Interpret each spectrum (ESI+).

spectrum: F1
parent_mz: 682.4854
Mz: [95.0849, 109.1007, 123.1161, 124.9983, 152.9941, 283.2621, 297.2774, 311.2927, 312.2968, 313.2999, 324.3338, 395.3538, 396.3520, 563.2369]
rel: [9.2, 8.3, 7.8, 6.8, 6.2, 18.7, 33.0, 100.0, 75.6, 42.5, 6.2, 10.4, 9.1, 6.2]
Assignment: Small ions: 123.1161 C9H15+, 109.1007 C8H13+, 95.0849 C7H11+. No formula scored well. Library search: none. It comes off at 60.5 min.

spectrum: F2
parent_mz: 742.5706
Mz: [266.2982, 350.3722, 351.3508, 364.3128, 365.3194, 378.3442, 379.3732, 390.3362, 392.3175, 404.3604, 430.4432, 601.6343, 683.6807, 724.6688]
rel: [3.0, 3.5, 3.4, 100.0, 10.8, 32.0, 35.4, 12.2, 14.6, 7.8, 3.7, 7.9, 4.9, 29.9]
ann: [null, null, null, null, "C27H41+", null, null, "C25H44NO2+", null, null, null, null, null, null]
Assignment: Ion C42H81NO7P+, likely [M+H]+ of C42H80NO7P; structure open. This scan alone may not settle the call. It comes off at 60.6 min.

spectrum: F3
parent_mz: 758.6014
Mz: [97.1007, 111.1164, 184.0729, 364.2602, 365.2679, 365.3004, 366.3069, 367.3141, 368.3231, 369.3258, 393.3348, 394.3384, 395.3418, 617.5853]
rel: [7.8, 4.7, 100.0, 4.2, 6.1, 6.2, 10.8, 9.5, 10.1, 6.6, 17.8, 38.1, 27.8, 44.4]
ann: ["C7H13+", "C8H15+", "C5H15NO4P+", "C18H39NO4P+", "C22H37O4+", null, null, null, null, null, "C25H45O3+", null, null, "C41H77O3+ loss of C2H8NO4P"]
Assignment: Best ion formula, uncertain: C43H85NO7P+. It comes off at 61.9 min.

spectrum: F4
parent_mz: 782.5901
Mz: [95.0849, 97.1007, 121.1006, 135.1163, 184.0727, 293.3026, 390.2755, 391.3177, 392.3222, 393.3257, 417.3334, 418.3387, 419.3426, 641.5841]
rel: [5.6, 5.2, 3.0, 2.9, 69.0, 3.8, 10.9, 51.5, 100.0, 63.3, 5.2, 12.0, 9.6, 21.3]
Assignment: Small ions: 97.1007 C7H13+, 95.0849 C7H11+. No formula scored well. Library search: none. It comes off at 60.5 min.

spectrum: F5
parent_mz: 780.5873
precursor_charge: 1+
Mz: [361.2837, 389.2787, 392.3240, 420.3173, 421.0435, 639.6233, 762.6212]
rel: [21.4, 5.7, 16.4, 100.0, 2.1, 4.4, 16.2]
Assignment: Best ion formula, uncertain: C45H83NO7P+. It comes off at 61.9 min.

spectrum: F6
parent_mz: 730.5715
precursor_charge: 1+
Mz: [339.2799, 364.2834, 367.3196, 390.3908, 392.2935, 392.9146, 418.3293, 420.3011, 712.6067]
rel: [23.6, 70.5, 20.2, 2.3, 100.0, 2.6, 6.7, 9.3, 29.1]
ann: [null, "C22H38NO3+", "C23H43O3+", null, "C27H38NO+", null, null, null, null]
Assignment: Best ion formula, uncertain: C41H81NO7P+. It comes off at 62.0 min.

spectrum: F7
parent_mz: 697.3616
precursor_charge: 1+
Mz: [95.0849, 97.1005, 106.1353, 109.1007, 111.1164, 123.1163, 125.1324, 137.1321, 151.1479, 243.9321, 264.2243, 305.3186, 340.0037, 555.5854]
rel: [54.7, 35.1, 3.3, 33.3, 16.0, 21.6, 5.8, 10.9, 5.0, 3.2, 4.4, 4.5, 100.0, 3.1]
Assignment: Small ions: 137.1321 C10H17+, 125.1324 C9H17+, 123.1163 C9H15+, 111.1164 C8H15+, 109.1007 C8H13+, 97.1005 C7H13+, 95.0849 C7H11+. No formula scored well. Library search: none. It comes off at 59.9 min.

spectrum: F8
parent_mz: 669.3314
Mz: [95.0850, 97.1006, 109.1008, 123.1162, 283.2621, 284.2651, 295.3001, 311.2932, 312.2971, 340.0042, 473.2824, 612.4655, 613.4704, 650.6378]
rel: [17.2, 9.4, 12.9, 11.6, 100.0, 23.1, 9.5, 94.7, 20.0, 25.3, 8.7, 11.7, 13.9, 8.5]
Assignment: Small ions: 123.1162 C9H15+, 109.1008 C8H13+, 97.1006 C7H13+, 95.0850 C7H11+. No formula scored well. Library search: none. It comes off at 61.1 min.

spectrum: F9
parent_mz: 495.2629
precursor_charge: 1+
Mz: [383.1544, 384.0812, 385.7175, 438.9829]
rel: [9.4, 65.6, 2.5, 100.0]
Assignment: Ion formula C30H40O4P+; adduct and structure open. This scan alone may not settle the call. Some main peaks are unassigned, so the spectrum may be mixed. It comes off at 59.4 min.

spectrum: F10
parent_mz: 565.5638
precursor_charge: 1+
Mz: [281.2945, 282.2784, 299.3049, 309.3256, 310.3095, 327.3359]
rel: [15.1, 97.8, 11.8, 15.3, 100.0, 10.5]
ann: ["C18H37N2+", "C18H36NO+", "C18H39N2O+", "C20H41N2+", "C20H40NO+", "C20H43N2O+"]
Assignment: [M+H]+ of C36H72N2O2; probably N-[2-(hexadecanoylamino)ethyl]octadecanamide, CCCCCCCCCCCCCCCCCC(=O)NCCNC(=O)CCCCCCCCCCCCCCC or a near isomer. It comes off at 61.2 min.
Chance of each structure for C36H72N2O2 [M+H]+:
- N-[2-(hexadecanoylamino)ethyl]octadecanamide, CCCCCCCCCCCCCCCCCC(=O)NCCNC(=O)CCCCCCCCCCCCCCC, p=0.73
- not listed, p=0.27

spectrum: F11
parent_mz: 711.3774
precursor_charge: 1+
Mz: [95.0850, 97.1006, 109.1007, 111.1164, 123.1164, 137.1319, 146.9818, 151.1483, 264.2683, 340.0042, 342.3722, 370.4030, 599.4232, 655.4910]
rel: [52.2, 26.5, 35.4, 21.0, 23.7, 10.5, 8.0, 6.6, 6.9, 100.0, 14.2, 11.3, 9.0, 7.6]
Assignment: Small ions: 151.1483 C11H19+, 137.1319 C10H17+, 123.1164 C9H15+, 111.1164 C8H15+, 109.1007 C8H13+, 97.1006 C7H13+, 95.0850 C7H11+. No formula scored well. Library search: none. It comes off at 61.6 min.

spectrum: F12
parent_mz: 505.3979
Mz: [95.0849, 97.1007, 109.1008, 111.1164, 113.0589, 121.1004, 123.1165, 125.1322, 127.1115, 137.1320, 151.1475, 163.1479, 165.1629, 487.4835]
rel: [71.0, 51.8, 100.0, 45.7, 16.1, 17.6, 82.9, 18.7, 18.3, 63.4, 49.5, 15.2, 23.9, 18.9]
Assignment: Tentative formulas, best first: C30H53N2O4+ (score 0.81, explains 93%); C28H58O5P+ (score 0.08, explains 93%). If right, neutral C30H52N2O4, [M+H]+. Under C30H53N2O4+: main product ions: 165.1629 C12H21+, 163.1479 C12H19+, 151.1475 C11H19+, 137.1320 C10H17+, 127.1115 C8H15O+, 125.1322 C9H17+, 123.1165 C9H15+, 121.1004 C9H13+, 113.0589 C6H9O2+, 111.1164 C8H15+, 109.1008 C8H13+, 97.1007 C7H13+, 95.0849 C7H11+. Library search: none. It comes off at 60.7 min.

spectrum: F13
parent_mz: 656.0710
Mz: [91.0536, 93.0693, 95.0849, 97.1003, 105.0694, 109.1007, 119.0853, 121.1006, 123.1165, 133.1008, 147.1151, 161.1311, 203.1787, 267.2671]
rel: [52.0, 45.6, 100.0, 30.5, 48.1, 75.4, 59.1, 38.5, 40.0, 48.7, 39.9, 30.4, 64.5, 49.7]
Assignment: Small ions: 133.1008 C10H13+, 123.1165 C9H15+, 121.1006 C9H13+, 119.0853 C9H11+, 109.1007 C8H13+, 105.0694 C8H9+, 97.1003 C7H13+, 95.0849 C7H11+, 93.0693 C7H9+, 91.0536 C7H7+. Commonly read as 91.0536 (benzyl or tropylium), though other structures fit. No formula scored well. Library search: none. It comes off at 59.8 min.

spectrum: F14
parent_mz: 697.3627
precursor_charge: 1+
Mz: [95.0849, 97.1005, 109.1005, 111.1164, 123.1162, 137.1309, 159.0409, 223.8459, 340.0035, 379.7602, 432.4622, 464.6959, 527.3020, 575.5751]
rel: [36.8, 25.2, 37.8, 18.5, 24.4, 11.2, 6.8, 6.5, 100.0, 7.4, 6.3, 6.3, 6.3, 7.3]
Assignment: Small ions: 123.1162 C9H15+, 111.1164 C8H15+, 109.1005 C8H13+, 97.1005 C7H13+, 95.0849 C7H11+. No formula scored well. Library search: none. It comes off at 61.0 min.

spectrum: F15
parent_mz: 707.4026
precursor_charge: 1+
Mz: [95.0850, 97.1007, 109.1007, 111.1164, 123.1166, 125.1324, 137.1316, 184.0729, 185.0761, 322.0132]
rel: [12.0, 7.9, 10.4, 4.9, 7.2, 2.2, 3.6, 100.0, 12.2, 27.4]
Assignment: Small ions: 123.1166 C9H15+, 109.1007 C8H13+, 97.1007 C7H13+, 95.0850 C7H11+. Tentative formulas, best first: C44H55N2O6+ (score 0.13, explains 92%). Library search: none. It comes off at 60.2 min.

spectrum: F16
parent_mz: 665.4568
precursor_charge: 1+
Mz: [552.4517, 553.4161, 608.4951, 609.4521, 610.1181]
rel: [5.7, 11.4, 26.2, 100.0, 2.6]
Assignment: Ion formula C42H64O4P+; adduct and structure open. What was isolated is the M+2 isotope of that ion. It comes off at 59.3 min.

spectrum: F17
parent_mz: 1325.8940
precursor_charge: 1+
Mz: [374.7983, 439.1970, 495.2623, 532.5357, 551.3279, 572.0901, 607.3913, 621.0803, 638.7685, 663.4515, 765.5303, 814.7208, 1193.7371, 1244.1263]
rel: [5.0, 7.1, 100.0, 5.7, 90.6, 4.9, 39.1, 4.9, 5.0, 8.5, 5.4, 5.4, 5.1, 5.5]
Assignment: Ion formula C84H127O8P2+; adduct and structure open. Another ion of the same compound would help confirm this. Some main peaks are unassigned, so the spectrum may be mixed. It comes off at 59.4 min.

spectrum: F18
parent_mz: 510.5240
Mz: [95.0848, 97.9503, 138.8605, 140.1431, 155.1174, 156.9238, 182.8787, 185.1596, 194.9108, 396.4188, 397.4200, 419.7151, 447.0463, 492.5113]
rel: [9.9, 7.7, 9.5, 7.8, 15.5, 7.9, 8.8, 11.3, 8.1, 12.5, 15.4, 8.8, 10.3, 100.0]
ann: ["C7H11+", null, null, "C9H18N+", null, null, null, null, null, "C26H54NO+ loss of C7H14O", null, null, null, "C33H66NO+ loss of H2O"]
Assignment: Best ion formula, uncertain: C33H68NO2+. This scan alone may not settle the call. It comes off at 60.5 min.

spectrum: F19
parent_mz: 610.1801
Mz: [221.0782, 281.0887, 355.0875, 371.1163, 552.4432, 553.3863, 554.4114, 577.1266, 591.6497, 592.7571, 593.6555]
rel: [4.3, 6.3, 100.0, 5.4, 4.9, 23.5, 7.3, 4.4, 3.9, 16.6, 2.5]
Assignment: Reads as siloxane background ion. This scan alone may not settle the call. It comes off at 60.6 min.

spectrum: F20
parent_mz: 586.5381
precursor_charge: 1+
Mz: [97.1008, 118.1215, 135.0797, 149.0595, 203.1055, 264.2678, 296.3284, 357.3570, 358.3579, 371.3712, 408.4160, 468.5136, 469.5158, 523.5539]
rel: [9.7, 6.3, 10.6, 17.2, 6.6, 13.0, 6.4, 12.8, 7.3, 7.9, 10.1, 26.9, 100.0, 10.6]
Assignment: Best ion formula, uncertain: C35H72NO5+. It comes off at 62.0 min.

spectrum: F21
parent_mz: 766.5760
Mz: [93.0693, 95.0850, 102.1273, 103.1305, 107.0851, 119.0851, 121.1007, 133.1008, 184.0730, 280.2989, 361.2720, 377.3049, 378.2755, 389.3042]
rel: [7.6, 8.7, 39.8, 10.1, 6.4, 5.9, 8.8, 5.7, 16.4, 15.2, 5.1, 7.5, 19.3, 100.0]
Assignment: Small ions: 133.1008 C10H13+, 121.1007 C9H13+, 119.0851 C9H11+, 107.0851 C8H11+, 102.1273 C6H16N+, 95.0850 C7H11+, 93.0693 C7H9+. No formula scored well. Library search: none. It comes off at 59.5 min.

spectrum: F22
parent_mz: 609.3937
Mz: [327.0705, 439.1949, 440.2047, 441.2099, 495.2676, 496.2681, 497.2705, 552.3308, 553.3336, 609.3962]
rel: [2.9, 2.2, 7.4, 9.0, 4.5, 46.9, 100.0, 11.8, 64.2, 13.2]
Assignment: Best ion formula, uncertain: C38H56O4P+. What was isolated is the M+2 isotope of that ion. It comes off at 59.5 min.

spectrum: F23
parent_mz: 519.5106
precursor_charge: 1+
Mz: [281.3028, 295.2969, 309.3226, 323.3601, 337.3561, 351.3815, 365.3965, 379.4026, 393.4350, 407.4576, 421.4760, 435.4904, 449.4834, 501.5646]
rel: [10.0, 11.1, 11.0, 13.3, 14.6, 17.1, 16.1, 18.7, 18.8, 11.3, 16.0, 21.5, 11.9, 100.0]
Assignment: Best ion formula, uncertain: C35H67O2+. This scan alone may not settle the call. Some main peaks are unassigned, so the spectrum may be mixed. It comes off at 61.6 min.

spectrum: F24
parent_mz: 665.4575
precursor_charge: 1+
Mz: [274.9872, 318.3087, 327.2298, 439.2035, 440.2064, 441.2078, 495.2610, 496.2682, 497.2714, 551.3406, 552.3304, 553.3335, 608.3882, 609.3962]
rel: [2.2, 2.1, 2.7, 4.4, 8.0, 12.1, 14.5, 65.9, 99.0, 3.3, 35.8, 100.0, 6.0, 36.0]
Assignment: Ion formula C42H64O4P+; adduct and structure open. What was isolated is the M+2 isotope of that ion. It comes off at 60.3 min.

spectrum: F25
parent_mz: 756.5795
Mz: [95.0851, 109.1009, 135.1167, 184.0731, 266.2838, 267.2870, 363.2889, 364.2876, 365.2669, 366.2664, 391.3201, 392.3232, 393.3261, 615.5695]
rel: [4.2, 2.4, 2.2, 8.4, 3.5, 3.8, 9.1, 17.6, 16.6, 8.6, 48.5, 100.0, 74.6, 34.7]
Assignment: No formula scored well. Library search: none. It comes off at 60.3 min.

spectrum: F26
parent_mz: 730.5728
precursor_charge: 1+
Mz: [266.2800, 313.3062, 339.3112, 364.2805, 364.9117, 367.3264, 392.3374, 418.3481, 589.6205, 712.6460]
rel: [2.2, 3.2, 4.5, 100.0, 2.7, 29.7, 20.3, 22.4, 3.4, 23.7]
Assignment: Ion formula C41H81NO7P+; adduct and structure open. This scan alone may not settle the call. It comes off at 60.9 min.

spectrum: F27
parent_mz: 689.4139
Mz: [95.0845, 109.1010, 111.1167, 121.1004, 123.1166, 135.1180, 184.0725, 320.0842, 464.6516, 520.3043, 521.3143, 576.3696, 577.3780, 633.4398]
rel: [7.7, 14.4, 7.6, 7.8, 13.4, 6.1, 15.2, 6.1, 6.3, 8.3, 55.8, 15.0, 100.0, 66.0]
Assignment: Small ions: 123.1166 C9H15+, 121.1004 C9H13+, 111.1167 C8H15+, 109.1010 C8H13+, 95.0845 C7H11+. No formula scored well. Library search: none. It comes off at 60.3 min.

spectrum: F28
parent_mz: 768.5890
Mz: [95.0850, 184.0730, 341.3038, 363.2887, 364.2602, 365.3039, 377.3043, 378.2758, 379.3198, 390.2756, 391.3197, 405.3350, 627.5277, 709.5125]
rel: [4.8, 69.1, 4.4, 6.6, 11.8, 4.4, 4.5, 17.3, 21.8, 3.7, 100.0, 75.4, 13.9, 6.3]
ann: ["C7H11+", "C5H15NO4P+", "C21H41O3+", "C23H39O3+", "C18H39NO4P+", "C23H41O3+", "C24H41O3+", "C19H41NO4P+", "C24H43O3+", null, "C25H43O3+", "C26H45O3+", null, "C41H74O7P+ loss of C3H9N"]
Assignment: Best ion formula, uncertain: C44H83NO7P+. It comes off at 61.0 min.

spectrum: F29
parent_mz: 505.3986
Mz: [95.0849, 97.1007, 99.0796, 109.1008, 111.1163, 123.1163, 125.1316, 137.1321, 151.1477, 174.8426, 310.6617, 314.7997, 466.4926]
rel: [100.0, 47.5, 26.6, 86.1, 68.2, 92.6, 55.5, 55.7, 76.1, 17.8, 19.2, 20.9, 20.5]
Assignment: Small ions: 151.1477 C11H19+, 137.1321 C10H17+, 125.1316 C9H17+, 123.1163 C9H15+, 111.1163 C8H15+, 109.1008 C8H13+, 97.1007 C7H13+, 95.0849 C7H11+. No formula scored well. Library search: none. It comes off at 61.8 min.

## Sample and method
Source: Homo sapiens
Acquired on: LTQ Orbitrap Velos
Preparation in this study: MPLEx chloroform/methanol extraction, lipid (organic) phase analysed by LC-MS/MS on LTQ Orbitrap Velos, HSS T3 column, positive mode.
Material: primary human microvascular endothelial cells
Time: 0 h
Method: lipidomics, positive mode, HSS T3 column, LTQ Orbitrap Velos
Treatment: mock infection
Extract: MPLEx chloroform phase (lipids)
Title: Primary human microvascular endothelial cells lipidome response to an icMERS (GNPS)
Keywords: omics, lipidomics, MERS-CoV
Accession: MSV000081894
